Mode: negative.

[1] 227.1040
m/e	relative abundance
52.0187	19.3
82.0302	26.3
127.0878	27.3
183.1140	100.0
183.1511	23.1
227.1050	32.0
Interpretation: C10H15N2O4-; most likely C10H16N2O4 as [M-H]-. No structure assigned. Estimated probability 0.85. The spectrum may be mixed. tR 5.1 min. Energy setting: 77.
Assigned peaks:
52.0187 C3H2N-
82.0302 C4H4NO-
127.0878 C6H11N2O-
183.1140 C9H15N2O2- (CO2 lost)
227.1050 C10H15N2O4- (precursor)
Possible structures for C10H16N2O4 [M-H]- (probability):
Pyroglutamylvaline, CC(C)C(NC(=O)C1CCC(=O)N1)C(=O)O, p=0.13
CC(C)C(N)C(=O)N1C(=O)CCC1C(=O)O, p=0.08
not listed, p=0.79

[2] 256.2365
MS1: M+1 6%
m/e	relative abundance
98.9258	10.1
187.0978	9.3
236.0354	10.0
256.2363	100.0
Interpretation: Ion formula probably C16H31O2-. The selected precursor is its M+1 isotope peak. tR 5.1 min. Energy setting: 77.

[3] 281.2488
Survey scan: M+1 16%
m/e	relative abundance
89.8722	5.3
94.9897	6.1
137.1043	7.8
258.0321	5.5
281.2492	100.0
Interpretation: Composition C18H33O2-; not identified further. tR 5.1 min. Energy setting: 77.

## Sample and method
Species: Escherichia coli
Instrument: Thermo Orbitrap Exploris 240
Time: 0 h
Material: bacterial cell pellet
Strain: clinical isolate
Treatment: untreated growth control
Dataset: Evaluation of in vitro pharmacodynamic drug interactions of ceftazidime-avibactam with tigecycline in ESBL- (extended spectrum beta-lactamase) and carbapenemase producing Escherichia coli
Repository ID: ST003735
